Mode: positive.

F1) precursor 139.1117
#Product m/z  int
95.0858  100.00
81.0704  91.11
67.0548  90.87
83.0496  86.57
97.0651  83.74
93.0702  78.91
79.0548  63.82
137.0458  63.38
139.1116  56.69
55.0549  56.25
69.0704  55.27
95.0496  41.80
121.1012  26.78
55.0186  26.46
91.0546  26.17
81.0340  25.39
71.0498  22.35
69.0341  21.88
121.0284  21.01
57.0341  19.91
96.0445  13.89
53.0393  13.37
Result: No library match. Formula: undetermined. Precursor loses H2O to 121.1012, C3H6 to 97.0651, C2H6O to 93.0702, C4H8 to 83.0496. Fragments with one fitting formula: 121.1012 C9H13+, 97.0651 C6H9O+, 95.0858 C7H11+, 95.0496 C6H7O+, 93.0702 C7H9+, 83.0496 C5H7O+, 81.0704 C6H9+, 81.0340 C5H5O+, 79.0548 C6H7+, 71.0498 C4H7O+, 69.0704 C5H9+, 69.0341 C4H5O+, 67.0548 C5H7+, 57.0341 C3H5O+, 55.0549 C4H7+, 55.0186 C3H3O+, 53.0393 C4H5+. Observed at 2 s.

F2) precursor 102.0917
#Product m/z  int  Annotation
87.0683  100.00
102.0917  73.93  precursor
55.0550  54.35  C4H7+ (loss of CH5NO)
72.0450  18.42  C3H6NO+ (loss of C2H6)
83.0496  18.31
59.0499  15.52  C3H7O+ (loss of C2H5N)
85.0288  13.72
60.0451  11.77  C2H6NO+ (loss of C3H6)
58.0658  8.94  C3H8N+ (loss of C2H4O)
57.0706  8.89  C4H9+ (loss of CH3NO)
100.0761  8.63
57.0342  7.99  C3H5O+ (loss of C2H7N)
57.0455  6.64
75.0446  6.44
55.0186  5.38  C3H3O+ (loss of C2H9N)
100.0397  5.16
56.0502  4.73  C3H6N+ (loss of C2H6O)
88.0715  4.43
60.0562  4.09
73.0290  4.04
74.0606  3.64
60.0815  3.53
Result: Best ion formula, uncertain: C5H12NO+. Estimated probability 0.80. Observed at 2 s.

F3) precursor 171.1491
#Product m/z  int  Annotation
72.0450  100.00  C3H6NO+ (loss of C6H13N)
89.0714  93.85  C3H9N2O+ (loss of C6H10)
171.1493  87.10  precursor
69.0705  66.79  C5H9+
55.0550  66.43  C4H7+
93.0577  66.31  C6H7N+•
92.0499  63.11  C6H6N+ (loss of C3H13NO)
83.0860  49.94  C6H11+ (loss of C3H8N2O)
95.0859  35.02  C7H11+ (loss of C2H8N2O)
67.0549  31.01  C5H7+
81.0704  28.19  C6H9+ (loss of C3H10N2O)
107.0858  19.73  C8H11+ (loss of CH8N2O)
97.1016  19.61  C7H13+ (loss of C2H6N2O)
97.0651  18.99  C6H9O+ (loss of C3H10N2)
57.0706  18.87  C4H9+
79.0548  18.75  C6H7+ (loss of C3H12N2O)
93.0703  18.05  C7H9+ (loss of C2H10N2O)
71.0497  15.14  C4H7O+
57.0342  14.75  C3H5O+
109.1015  11.90  C8H13+ (loss of CH6N2O)
83.0498  11.66  C5H7O+ (loss of C4H12N2)
55.0186  9.28  C3H3O+
Result: Ion C9H19N2O+, likely [M+H]+ of C9H18N2O; structure open. Estimated probability 0.78. Observed at 3 s.

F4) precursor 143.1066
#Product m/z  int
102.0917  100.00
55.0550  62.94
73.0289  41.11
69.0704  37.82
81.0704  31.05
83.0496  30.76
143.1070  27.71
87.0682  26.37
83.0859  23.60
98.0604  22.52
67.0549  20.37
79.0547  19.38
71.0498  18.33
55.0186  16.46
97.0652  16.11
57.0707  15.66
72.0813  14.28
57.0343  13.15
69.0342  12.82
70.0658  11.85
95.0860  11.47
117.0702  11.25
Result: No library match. Formula: undetermined. Precursor loses C2H6O to 97.0652, C2H4O2 to 83.0859. Fragments with one fitting formula: 102.0917 C5H12NO+, 98.0604 C5H8NO+, 97.0652 C6H9O+, 95.0860 C7H11+, 83.0859 C6H11+, 83.0496 C5H7O+, 81.0704 C6H9+, 73.0289 C3H5O2+, 72.0813 C4H10N+, 71.0498 C4H7O+, 70.0658 C4H8N+, 69.0704 C5H9+, 69.0342 C4H5O+, 67.0549 C5H7+, 57.0707 C4H9+, 57.0343 C3H5O+, 55.0550 C4H7+, 55.0186 C3H3O+. Observed at 3 s.

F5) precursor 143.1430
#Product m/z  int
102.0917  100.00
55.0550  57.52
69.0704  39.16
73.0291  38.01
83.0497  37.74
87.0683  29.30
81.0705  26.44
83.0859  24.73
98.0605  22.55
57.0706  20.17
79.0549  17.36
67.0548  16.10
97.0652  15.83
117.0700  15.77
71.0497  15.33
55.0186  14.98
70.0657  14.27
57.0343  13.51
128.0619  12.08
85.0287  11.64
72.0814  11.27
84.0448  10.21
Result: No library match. Formula: undetermined. Fragments with one fitting formula: 83.0859 C6H11+, 72.0814 C4H10N+, 71.0497 C4H7O+, 70.0657 C4H8N+, 69.0704 C5H9+, 57.0706 C4H9+, 57.0343 C3H5O+, 55.0550 C4H7+. Observed at 3 s.

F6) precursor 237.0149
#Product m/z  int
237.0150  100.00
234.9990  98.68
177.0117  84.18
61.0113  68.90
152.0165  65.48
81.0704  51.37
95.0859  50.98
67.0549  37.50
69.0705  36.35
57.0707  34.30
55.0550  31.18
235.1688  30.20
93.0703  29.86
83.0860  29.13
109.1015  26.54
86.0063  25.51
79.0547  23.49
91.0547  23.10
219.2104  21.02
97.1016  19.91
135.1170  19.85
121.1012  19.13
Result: Best ion formula, uncertain: C10H9N2OS2+. Observed at 4 s.

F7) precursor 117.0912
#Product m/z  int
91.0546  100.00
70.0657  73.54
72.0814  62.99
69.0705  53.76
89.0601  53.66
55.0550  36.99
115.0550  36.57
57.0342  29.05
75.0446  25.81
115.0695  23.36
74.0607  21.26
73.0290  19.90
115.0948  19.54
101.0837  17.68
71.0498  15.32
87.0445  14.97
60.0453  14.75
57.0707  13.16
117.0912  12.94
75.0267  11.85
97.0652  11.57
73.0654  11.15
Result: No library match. Formula: undetermined. Precursor loses C2H4 to 89.0601, C3H6 to 75.0446, C2H6O to 71.0498, C2H4O2 to 57.0707. Fragments with one fitting formula: 89.0601 C4H9O2+, 87.0445 C4H7O2+, 75.0446 C3H7O2+, 74.0607 C3H8NO+, 73.0654 C4H9O+, 73.0290 C3H5O2+, 72.0814 C4H10N+, 71.0498 C4H7O+, 70.0657 C4H8N+, 69.0705 C5H9+, 60.0453 C2H6NO+, 57.0707 C4H9+, 57.0342 C3H5O+, 55.0550 C4H7+. Observed at 4 s.

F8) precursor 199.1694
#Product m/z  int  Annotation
69.0705  100.00  C5H9+
55.0550  74.66  C4H7+
83.0860  60.89  C6H11+
57.0706  51.22  C4H9+
81.0703  48.93  C6H9+
95.0858  41.28  C7H11+
97.1015  40.70  C7H13+
67.0548  36.01  C5H7+
74.0970  33.96
93.0703  31.13  C7H9+
71.0497  22.27  C4H7O+
79.0548  21.97  C6H7+
71.0862  20.28  C5H11+
121.1013  19.63  C9H13+ (loss of C3H10O2)
107.0856  18.44  C8H11+ (loss of C4H12O2)
85.0653  17.49  C5H9O+
97.0653  16.71  C6H9O+
163.1476  16.04  C12H19+ (loss of 2 H2O)
57.0343  15.93  C3H5O+
109.1014  15.80  C8H13+ (loss of C4H10O2)
83.0498  15.34  C5H7O+
100.0761  15.04
Result: Ion C12H23O2+, likely [M+H]+ of C12H22O2; structure open. Estimated probability 0.75. Observed at 5 s.

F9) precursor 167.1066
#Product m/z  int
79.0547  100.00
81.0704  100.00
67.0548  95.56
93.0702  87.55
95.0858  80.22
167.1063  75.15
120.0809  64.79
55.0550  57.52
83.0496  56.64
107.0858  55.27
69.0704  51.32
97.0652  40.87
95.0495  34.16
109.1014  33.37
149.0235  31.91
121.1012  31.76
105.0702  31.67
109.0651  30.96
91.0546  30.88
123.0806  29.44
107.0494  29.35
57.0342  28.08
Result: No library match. Formula: undetermined. Precursor loses CH2O2 to 121.1012, C2H4O2 to 107.0858. Fragments with one fitting formula: 121.1012 C9H13+, 120.0809 C8H10N+, 109.1014 C8H13+, 109.0651 C7H9O+, 107.0858 C8H11+, 105.0702 C8H9+, 97.0652 C6H9O+, 95.0858 C7H11+, 95.0495 C6H7O+, 93.0702 C7H9+, 91.0546 C7H7+, 83.0496 C5H7O+, 81.0704 C6H9+, 79.0547 C6H7+, 69.0704 C5H9+, 67.0548 C5H7+, 57.0342 C3H5O+, 55.0550 C4H7+. Observed at 6 s.

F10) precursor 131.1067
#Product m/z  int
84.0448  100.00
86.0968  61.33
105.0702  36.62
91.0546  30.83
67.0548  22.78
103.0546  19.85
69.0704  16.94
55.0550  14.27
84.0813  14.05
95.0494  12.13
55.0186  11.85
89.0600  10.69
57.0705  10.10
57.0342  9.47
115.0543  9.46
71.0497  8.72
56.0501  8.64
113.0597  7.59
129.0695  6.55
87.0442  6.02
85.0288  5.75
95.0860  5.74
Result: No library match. Formula: undetermined. Precursor loses C3H6 to 89.0600. Fragments with one fitting formula: 89.0600 C4H9O2+, 87.0442 C4H7O2+, 86.0968 C5H12N+, 84.0813 C5H10N+, 71.0497 C4H7O+, 69.0704 C5H9+, 57.0705 C4H9+, 57.0342 C3H5O+, 56.0501 C3H6N+, 55.0550 C4H7+. Observed at 6 s.

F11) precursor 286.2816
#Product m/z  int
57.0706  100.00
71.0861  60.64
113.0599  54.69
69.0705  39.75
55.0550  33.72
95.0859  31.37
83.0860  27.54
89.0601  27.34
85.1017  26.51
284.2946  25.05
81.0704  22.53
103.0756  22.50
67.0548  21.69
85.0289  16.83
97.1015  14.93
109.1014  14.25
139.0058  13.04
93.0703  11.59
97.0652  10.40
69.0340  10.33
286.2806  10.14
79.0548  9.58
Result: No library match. Formula: undetermined. Fragments with one fitting formula: 85.1017 C6H13+, 85.0289 C4H5O2+, 83.0860 C6H11+, 81.0704 C6H9+, 79.0548 C6H7+, 71.0861 C5H11+, 69.0705 C5H9+, 69.0340 C4H5O+, 67.0548 C5H7+, 57.0706 C4H9+, 55.0550 C4H7+. Observed at 7 s.

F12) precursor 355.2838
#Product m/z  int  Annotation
95.0858  100.00  C7H11+
81.0704  97.02  C6H9+
73.0474  94.58
57.0706  81.98  C4H9+
91.0582  63.43
67.0548  61.67  C5H7+
69.0706  59.81  C5H9+
55.0549  57.13  C4H7+
285.0083  53.03
109.1014  49.00  C8H13+
355.2841  46.29  precursor
83.0860  46.26  C6H11+
71.0862  45.85  C5H11+
72.0814  33.23
93.0703  28.47  C7H9+
268.9780  26.83
97.1015  24.69  C7H13+
123.1170  23.71  C9H15+
135.1168  21.79  C10H15+
79.0548  21.53  C6H7+
263.2370  19.81  C18H31O+ (loss of C3H8O3)
107.0858  13.13  C8H11+
Result: Ion C21H39O4+, likely [M+H]+ of C21H38O4; structure open. A better scan would help confirm this. Estimated probability 0.87. Observed at 7 s.

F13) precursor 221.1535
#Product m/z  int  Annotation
73.0473  100.00
81.0704  94.68  C6H9+
95.0859  82.96  C7H11+
67.0548  67.53  C5H7+
93.0703  43.68  C7H9+
79.0548  43.53  C6H7+
69.0704  42.33  C5H9+
91.0577  42.07
109.1012  39.79  C8H13+
107.0858  37.52  C8H11+
121.1013  35.28  C9H13+
57.0706  34.67  C4H9+
55.0549  32.84  C4H7+
133.1011  25.61  C10H13+ (loss of C4H8O2)
105.0703  25.59  C8H9+
121.0648  23.19  C8H9O+
83.0860  21.14  C6H11+
135.1166  19.82  C10H15+ (loss of C4H6O2)
221.1527  19.20  precursor
219.1739  18.01
135.0804  17.26  C9H11O+ (loss of C5H10O)
219.2105  16.78
Result: Ion formula C14H21O2+; adduct and structure open. Estimated probability 0.98. Observed at 7 s.

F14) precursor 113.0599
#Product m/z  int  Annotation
69.0341  100.00  C4H5O+ (loss of C2H4O)
113.0599  97.80  precursor
69.0705  52.05  C5H9+ (loss of CO2)
86.0717  45.29
67.0549  36.23  C5H7+ (loss of CH2O2)
71.0497  28.64  C4H7O+ (loss of C2H2O)
79.0547  21.47
96.0811  17.27
55.0549  16.49  C4H7+ (loss of C2H2O2)
86.0606  15.98
95.0494  14.78  C6H7O+ (loss of H2O)
70.0293  14.45
72.0450  14.04
95.0858  13.53
111.0809  10.77
55.0186  9.52  C3H3O+ (loss of C3H6O)
97.0650  9.06
68.0502  7.65
96.0084  7.03
57.0342  6.98  C3H5O+ (loss of C3H4O)
70.0658  5.97
93.0701  5.83
Result: Best ion formula, uncertain: C6H9O2+. Estimated probability 0.89. Observed at 8 s.

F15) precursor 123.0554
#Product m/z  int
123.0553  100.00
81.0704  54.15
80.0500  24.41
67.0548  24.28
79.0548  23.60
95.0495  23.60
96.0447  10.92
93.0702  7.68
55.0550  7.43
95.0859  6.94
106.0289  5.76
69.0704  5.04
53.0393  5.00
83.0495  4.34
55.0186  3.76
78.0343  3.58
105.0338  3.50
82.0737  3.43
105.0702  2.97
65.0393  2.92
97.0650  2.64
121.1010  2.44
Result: Ion formula C6H7N2O+; adduct and structure open. Observed at 8 s.

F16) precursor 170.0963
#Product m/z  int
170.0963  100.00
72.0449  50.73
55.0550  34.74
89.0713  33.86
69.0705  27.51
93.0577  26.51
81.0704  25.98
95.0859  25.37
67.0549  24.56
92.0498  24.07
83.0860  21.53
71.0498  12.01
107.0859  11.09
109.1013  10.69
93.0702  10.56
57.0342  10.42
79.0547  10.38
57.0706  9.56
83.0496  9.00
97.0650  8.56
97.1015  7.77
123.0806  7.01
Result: Ion formula C12H12N+; adduct and structure open. Observed at 9 s.

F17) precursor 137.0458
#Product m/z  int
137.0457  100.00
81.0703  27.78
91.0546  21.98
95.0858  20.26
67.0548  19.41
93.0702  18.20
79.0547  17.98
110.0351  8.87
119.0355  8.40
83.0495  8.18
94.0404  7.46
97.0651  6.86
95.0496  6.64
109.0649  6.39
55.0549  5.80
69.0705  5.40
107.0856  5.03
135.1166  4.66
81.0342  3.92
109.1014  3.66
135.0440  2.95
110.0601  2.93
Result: Ion formula C5H5N4O+; adduct and structure open. Observed at 9 s.

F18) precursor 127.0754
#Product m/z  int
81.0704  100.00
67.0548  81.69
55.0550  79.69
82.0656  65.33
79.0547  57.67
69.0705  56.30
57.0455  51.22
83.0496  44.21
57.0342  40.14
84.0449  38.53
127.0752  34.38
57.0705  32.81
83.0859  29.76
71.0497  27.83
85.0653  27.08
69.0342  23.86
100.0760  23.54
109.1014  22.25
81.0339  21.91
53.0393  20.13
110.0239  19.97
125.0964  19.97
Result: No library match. Formula: undetermined. Precursor loses C2H2O to 85.0653, CO2 to 83.0859, CH2O2 to 81.0704, C2H4O2 to 67.0548. Fragments with one fitting formula: 85.0653 C5H9O+, 84.0449 C4H6NO+, 83.0859 C6H11+, 83.0496 C5H7O+, 82.0656 C5H8N+, 81.0704 C6H9+, 81.0339 C5H5O+, 79.0547 C6H7+, 71.0497 C4H7O+, 69.0705 C5H9+, 69.0342 C4H5O+, 67.0548 C5H7+, 57.0705 C4H9+, 57.0455 C2H5N2+, 57.0342 C3H5O+, 55.0550 C4H7+, 53.0393 C4H5+. Observed at 10 s.

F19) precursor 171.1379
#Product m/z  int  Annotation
72.0450  100.00
89.0714  80.36
55.0550  72.05  C4H7+
92.0499  61.05
69.0705  58.42  C5H9+
93.0577  58.42
83.0860  45.55  C6H11+ (loss of C4H8O2)
95.0859  32.32  C7H11+ (loss of C3H8O2)
81.0704  28.59  C6H9+ (loss of C4H10O2)
67.0548  28.17  C5H7+
93.0702  21.07  C7H9+ (loss of C3H10O2)
79.0547  19.53  C6H7+ (loss of C4H12O2)
57.0342  18.72  C3H5O+
57.0706  17.19  C4H9+
71.0498  16.98  C4H7O+
97.1015  16.03  C7H13+ (loss of C3H6O2)
97.0649  14.54  C6H9O+ (loss of C4H10O)
107.0860  14.50  C8H11+ (loss of C2H8O2)
83.0497  13.25  C5H7O+ (loss of C5H12O)
109.1014  12.40  C8H13+ (loss of C2H6O2)
71.0861  10.35  C5H11+
111.0443  9.31
Result: Ion C10H19O2+, likely [M+H]+ of C10H18O2; structure open. Estimated probability 0.90. Observed at 10 s.

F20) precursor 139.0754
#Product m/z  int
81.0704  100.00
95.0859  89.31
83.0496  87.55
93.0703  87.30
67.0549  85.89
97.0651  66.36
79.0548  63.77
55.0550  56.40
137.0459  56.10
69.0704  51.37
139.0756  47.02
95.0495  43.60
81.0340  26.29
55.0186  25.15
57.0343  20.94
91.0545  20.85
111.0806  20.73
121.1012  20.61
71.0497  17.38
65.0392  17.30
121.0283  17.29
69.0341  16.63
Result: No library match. Formula: undetermined. Precursor loses C2H2O to 97.0651, CO2 to 95.0859, CH2O2 to 93.0703, C2H4O2 to 79.0548. Fragments with one fitting formula: 97.0651 C6H9O+, 95.0859 C7H11+, 95.0495 C6H7O+, 93.0703 C7H9+, 91.0545 C7H7+, 83.0496 C5H7O+, 81.0704 C6H9+, 81.0340 C5H5O+, 79.0548 C6H7+, 71.0497 C4H7O+, 69.0704 C5H9+, 69.0341 C4H5O+, 67.0549 C5H7+, 65.0392 C5H5+, 57.0343 C3H5O+, 55.0550 C4H7+, 55.0186 C3H3O+. Observed at 10 s.

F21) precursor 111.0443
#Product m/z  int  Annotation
67.0548  100.00  C5H7+ (loss of CO2)
109.1013  33.37
55.0550  32.32  C4H7+ (loss of C2O2)
69.0705  30.71
69.0341  29.59  C4H5O+ (loss of C2H2O)
81.0704  24.96
111.0442  15.05  precursor
83.0496  12.18  C5H7O+ (loss of CO)
93.0702  11.76
55.0186  11.57  C3H3O+ (loss of C3H4O)
71.0497  10.64
79.0547  9.25
65.0393  8.68  C5H5+ (loss of CH2O2)
95.0495  8.56
68.0582  8.47
91.0545  7.20
81.0340  6.16  C5H5O+ (loss of CH2O)
53.0393  5.64  C4H5+ (loss of C2H2O2)
70.0293  5.36
109.0650  4.82
57.0341  4.65  C3H5O+ (loss of C3H2O)
94.0291  4.32
Result: Ion C6H7O2+, likely [M+H]+ of C6H6O2; structure open. Estimated probability 0.85. Observed at 10 s.
Structure candidates for C6H6O2 [M+H]+, most likely first: Hydroquinone, Oc1ccc(O)cc1: 0.16; Catechol, Oc1ccccc1O: 0.05; Resorcinol, Oc1cccc(O)c1: 0.04; other: 0.75

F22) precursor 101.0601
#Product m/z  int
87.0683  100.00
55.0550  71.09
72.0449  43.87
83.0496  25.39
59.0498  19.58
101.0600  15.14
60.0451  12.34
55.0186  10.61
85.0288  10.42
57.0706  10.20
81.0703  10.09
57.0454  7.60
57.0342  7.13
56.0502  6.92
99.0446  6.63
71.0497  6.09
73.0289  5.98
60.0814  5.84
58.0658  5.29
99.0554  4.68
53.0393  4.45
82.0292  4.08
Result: Ion formula C5H9O2+; adduct and structure open. A better scan would help confirm this. Observed at 11 s.

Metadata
Sample origin: Mus musculus
Mass spectrometer: Q Exactive
Extract: methanol-water (1:1)
Method: C8 column, positive mode, Q Exactive
Latitude and longitude as deposited: 35.19 N, 97.44 W
Treatment: carnitine
Material: heart slices
Study: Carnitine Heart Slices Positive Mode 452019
